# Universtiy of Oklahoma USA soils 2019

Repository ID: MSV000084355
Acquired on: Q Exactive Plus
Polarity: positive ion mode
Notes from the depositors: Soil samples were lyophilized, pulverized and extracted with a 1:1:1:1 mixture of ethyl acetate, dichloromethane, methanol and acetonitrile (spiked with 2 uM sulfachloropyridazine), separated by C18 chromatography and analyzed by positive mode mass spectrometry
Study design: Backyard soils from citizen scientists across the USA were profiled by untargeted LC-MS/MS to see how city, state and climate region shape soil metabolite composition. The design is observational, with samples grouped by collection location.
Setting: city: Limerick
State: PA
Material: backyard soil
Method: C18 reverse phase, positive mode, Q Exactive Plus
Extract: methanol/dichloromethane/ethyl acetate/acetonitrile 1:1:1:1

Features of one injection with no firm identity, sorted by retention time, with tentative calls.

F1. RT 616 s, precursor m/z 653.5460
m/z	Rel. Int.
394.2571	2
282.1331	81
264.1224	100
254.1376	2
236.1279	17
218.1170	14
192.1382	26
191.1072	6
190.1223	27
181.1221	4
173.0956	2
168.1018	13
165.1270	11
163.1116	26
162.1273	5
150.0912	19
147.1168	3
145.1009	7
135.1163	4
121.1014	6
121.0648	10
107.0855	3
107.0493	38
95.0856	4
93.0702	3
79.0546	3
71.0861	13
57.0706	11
Tentative composition C38H73N2O6+. This spectrum alone may not be enough to confirm it.
Peaks: m/z 282.1331 C14H20NO5+; m/z 264.1224 C14H18NO4+; m/z 236.1279 C13H18NO3+; m/z 218.1170 C13H16NO2+; m/z 192.1382 C12H18NO+; m/z 191.1072 C12H15O2+; m/z 190.1223 C12H16NO+; m/z 168.1018 C9H14NO2+; m/z 165.1270 C11H17O+; m/z 163.1116 C11H15O+; m/z 162.1273 C11H16N+; m/z 150.0912 C9H12NO+; m/z 145.1009 C11H13+; m/z 121.1014 C9H13+; m/z 121.0648 C8H9O+; m/z 107.0493 C7H7O+; m/z 95.0856 C7H11+; m/z 71.0861 C5H11+; m/z 57.0706 C4H9+

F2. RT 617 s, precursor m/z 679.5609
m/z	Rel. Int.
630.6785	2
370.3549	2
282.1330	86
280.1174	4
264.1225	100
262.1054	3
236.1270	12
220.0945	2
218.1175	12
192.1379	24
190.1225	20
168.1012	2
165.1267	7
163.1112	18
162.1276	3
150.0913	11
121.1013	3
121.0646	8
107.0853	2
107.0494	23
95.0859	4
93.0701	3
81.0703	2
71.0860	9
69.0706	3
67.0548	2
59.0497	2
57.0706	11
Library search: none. No confident formula. Fragments with one fitting formula: 107.0494 C7H7O+, 71.0860 C5H11+, 57.0706 C4H9+.

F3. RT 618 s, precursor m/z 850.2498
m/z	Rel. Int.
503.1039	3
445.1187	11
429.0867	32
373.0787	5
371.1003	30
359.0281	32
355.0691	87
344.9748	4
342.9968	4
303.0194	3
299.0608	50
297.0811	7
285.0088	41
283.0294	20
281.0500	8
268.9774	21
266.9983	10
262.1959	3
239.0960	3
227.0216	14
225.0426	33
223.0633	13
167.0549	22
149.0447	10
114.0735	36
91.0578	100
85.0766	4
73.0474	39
Likely siloxane background ion.

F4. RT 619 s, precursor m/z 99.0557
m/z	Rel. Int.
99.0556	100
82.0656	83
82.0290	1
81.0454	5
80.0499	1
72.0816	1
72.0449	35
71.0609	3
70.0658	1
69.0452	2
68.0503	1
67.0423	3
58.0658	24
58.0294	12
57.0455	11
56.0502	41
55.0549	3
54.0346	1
Ion C4H7N2O+, likely [M+H]+ of C4H6N2O; structure open.

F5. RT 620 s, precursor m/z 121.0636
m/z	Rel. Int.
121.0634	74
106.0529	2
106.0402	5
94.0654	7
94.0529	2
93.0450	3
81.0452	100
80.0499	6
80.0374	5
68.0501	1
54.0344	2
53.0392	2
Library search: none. No confident formula. Fragments with one fitting formula: 81.0452 C4H5N2+, 80.0499 C5H6N+.

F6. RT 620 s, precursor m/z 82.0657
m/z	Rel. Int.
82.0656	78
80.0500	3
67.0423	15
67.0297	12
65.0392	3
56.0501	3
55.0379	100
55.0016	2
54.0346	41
Ion C5H8N+, likely [M+H]+ of C5H7N; structure open.

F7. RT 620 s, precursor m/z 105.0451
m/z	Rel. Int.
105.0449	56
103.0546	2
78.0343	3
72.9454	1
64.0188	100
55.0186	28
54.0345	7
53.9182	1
Tentative composition C6H5N2+. A better scan would help confirm this.
Peaks: m/z 105.0449 precursor; m/z 64.0188 C4H2N+ (C2H3N lost)

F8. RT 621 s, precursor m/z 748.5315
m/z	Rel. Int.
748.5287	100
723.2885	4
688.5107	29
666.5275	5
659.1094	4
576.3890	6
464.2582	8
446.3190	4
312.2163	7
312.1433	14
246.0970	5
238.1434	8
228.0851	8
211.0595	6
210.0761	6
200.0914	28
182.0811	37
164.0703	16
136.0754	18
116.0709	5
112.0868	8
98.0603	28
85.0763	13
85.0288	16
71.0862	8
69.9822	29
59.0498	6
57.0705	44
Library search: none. No confident formula. Precursor loses C2H4O2 to 688.5107. Fragments with one fitting formula: 116.0709 C5H10NO2+, 112.0868 C5H10N3+, 98.0603 C5H8NO+, 85.0763 C4H9N2+, 85.0288 C4H5O2+, 71.0862 C5H11+, 59.0498 C3H7O+, 57.0705 C4H9+.

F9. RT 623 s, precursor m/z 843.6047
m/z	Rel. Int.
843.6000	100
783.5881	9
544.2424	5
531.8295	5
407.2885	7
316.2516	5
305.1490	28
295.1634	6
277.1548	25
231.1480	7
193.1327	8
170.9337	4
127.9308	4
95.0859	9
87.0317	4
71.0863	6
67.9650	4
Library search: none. No confident formula. Fragments with one fitting formula: 95.0859 C7H11+, 71.0863 C5H11+.

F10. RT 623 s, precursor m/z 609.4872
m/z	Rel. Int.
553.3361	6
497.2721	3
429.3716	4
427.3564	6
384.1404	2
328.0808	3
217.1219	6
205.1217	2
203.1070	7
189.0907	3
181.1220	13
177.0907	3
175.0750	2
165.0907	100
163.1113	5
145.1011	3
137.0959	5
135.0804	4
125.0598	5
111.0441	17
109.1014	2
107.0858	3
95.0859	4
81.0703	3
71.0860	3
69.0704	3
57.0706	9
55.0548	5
Tentative composition C40H65O4+. A better scan would help confirm this.
Peaks: m/z 429.3716 C29H49O2+; m/z 427.3564 C29H47O2+; m/z 217.1219 C14H17O2+; m/z 203.1070 C13H15O2+; m/z 181.1220 C11H17O2+; m/z 165.0907 C10H13O2+; m/z 163.1113 C11H15O+; m/z 137.0959 C9H13O+; m/z 125.0598 C7H9O2+; m/z 111.0441 C6H7O2+; m/z 57.0706 C4H9+; m/z 55.0548 C4H7+

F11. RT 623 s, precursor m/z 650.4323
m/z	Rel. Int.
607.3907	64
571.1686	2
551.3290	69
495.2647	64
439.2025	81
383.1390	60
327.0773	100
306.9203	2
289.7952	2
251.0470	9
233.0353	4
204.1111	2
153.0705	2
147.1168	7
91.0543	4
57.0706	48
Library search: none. No confident formula. Fragments with one fitting formula: 147.1168 C11H15+, 57.0706 C4H9+.

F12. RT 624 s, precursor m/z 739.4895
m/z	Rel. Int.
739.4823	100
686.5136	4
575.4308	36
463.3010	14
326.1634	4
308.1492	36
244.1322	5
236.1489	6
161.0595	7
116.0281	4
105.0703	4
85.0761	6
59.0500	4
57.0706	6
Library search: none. No confident formula. Fragments with one fitting formula: 105.0703 C8H9+, 85.0761 C4H9N2+, 57.0706 C4H9+.

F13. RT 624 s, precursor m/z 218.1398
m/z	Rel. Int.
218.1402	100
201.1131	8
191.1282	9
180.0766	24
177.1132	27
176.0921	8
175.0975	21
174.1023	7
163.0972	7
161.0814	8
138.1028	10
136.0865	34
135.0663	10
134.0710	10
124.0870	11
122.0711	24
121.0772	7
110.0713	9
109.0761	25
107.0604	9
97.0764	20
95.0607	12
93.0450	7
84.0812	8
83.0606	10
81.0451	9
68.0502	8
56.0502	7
Composition C11H16N5+; not identified further. A better scan would help confirm this.
Peaks: m/z 218.1402 precursor; m/z 201.1131 C11H13N4+ (NH3 lost); m/z 175.0975 C9H11N4+ (C2H5N lost); m/z 174.1023 C10H12N3+ (CH4N2 lost); m/z 163.0972 C8H11N4+ (C3H5N lost); m/z 138.1028 C7H12N3+ (C4H4N2 lost); m/z 136.0865 C7H10N3+ (C4H6N2 lost); m/z 135.0663 C6H7N4+ (C5H9N lost); m/z 134.0710 C7H8N3+ (C4H8N2 lost); m/z 124.0870 C6H10N3+ (C5H6N2 lost); m/z 122.0711 C6H8N3+ (C5H8N2 lost); m/z 121.0772 C7H9N2+ (C4H7N3 lost); m/z 110.0713 C5H8N3+; m/z 109.0761 C6H9N2+; m/z 107.0604 C6H7N2+; m/z 97.0764 C5H9N2+; m/z 95.0607 C5H7N2+; m/z 93.0450 C5H5N2+; m/z 84.0812 C5H10N+; m/z 83.0606 C4H7N2+; m/z 81.0451 C4H5N2+; m/z 68.0502 C4H6N+; m/z 56.0502 C3H6N+

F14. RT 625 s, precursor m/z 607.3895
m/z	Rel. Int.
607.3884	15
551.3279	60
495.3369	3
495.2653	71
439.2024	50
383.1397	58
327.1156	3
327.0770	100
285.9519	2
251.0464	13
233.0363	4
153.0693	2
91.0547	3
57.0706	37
Ion C38H56O4P+, likely [M+H]+ of C38H55O4P; structure open. Likely class: Organic phosphoric acids and derivatives.
Peaks: m/z 607.3884 precursor; m/z 551.3279 C34H48O4P+ (C4H8 lost); m/z 495.2653 C30H40O4P+; m/z 439.2024 C26H32O4P+; m/z 383.1397 C22H24O4P+; m/z 251.0464 C12H12O4P+; m/z 233.0363 C12H10O3P+; m/z 57.0706 C4H9+
Candidates for C38H55O4P [M+H]+, with the chance of each: 15% CC(C)(C)c1ccc(OP(=O)(Oc2ccc(C(C)(C)C)cc2C(C)(C)C)Oc2ccc(C(C)(C)C)cc2C(C)(C)C)cc1 (in silico); 14% (2-tert-butylphenyl) bis(2,4-ditert-butylphenyl) phosphate, CC(C)(C)c1ccc(OP(=O)(Oc2ccccc2C(C)(C)C)Oc2ccc(C(C)(C)C)cc2C(C)(C)C)c(C(C)(C)C)c1; 71% not listed

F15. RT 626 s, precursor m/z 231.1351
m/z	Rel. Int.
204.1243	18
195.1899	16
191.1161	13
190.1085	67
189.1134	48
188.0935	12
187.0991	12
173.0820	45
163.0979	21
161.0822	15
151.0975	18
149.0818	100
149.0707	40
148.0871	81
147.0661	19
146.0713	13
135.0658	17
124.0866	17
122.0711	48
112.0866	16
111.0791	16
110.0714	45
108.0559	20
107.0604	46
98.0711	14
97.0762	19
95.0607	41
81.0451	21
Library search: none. Ranked ion formulas (unconfirmed): C11H15N6+, score 0.37. Precursor loses HCN to 204.1243. Fragments with one fitting formula: 163.0979 C8H11N4+, 161.0822 C8H9N4+, 148.0871 C8H10N3+, 146.0713 C8H8N3+, 124.0866 C6H10N3+, 122.0711 C6H8N3+, 112.0866 C5H10N3+, 110.0714 C5H8N3+, 108.0559 C5H6N3+, 98.0711 C4H8N3+, 97.0762 C5H9N2+, 95.0607 C5H7N2+, 81.0451 C4H5N2+. Possible markers: 110.0714 (histidine immonium).

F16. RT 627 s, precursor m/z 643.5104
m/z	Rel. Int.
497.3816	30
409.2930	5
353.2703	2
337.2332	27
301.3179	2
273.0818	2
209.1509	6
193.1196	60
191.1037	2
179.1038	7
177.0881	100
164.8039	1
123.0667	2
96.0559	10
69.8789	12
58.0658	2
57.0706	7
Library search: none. No confident formula. Fragments with one fitting formula: 96.0559 C4H6N3+, 57.0706 C4H9+.

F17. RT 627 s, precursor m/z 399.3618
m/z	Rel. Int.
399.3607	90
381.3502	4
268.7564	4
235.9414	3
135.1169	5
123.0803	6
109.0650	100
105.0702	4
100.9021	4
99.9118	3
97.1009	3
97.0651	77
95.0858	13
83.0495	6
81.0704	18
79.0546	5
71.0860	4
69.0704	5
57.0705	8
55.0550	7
Tentatively campest-4-en-3-one, CC(C)C(C)CCC(C)C1CCC2C3CCC4=CC(=O)CCC4(C)C3CCC12C (C28H46O, [M+H]+). Likely class: Steroids and steroid derivatives.
Peaks: m/z 399.3607 precursor; m/z 135.1169 C10H15+; m/z 123.0803 C8H11O+; m/z 109.0650 C7H9O+; m/z 97.0651 C6H9O+; m/z 95.0858 C7H11+; m/z 83.0495 C5H7O+; m/z 81.0704 C6H9+; m/z 79.0546 C6H7+; m/z 69.0704 C5H9+; m/z 57.0705 C4H9+; m/z 55.0550 C4H7+
Candidates for C28H46O [M+H]+, with the chance of each: 66% campest-4-en-3-one, CC(C)C(C)CCC(C)C1CCC2C3CCC4=CC(=O)CCC4(C)C3CCC12C; 3% CCC(C)CCCC(C)C1CCC2C3CCC4=CC(=O)CCC4(C)C3CCC12C; 31% not listed

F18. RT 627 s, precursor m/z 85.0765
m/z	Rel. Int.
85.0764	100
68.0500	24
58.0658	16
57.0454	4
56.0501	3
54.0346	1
Ion C4H9N2+, likely [M+H]+ of C4H8N2; structure open.
Peaks: m/z 85.0764 precursor; m/z 68.0500 C4H6N+ (NH3 lost); m/z 58.0658 C3H8N+ (HCN lost); m/z 57.0454 C2H5N2+ (C2H4 lost); m/z 56.0501 C3H6N+ (CH3N lost)
Candidates for C4H8N2 [M+H]+, with the chance of each: 11% 4-aminobutanenitrile, N#CCCCN; 4% 2-methylpropane-1,3-diimine, CC(C=N)C=N; 85% not listed

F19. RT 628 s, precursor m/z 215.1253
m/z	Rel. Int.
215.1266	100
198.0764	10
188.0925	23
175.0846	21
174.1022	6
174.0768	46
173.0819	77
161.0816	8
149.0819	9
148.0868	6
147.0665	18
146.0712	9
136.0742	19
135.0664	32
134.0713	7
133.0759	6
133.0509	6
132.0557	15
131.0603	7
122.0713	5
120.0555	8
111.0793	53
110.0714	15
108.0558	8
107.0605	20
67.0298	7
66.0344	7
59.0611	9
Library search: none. No confident formula. Fragments with one fitting formula: 148.0868 C8H10N3+, 134.0713 C7H8N3+, 133.0759 C8H9N2+, 122.0713 C6H8N3+, 120.0555 C6H6N3+, 110.0714 C5H8N3+, 108.0558 C5H6N3+, 107.0605 C6H7N2+. Possible markers: 110.0714 (histidine immonium).
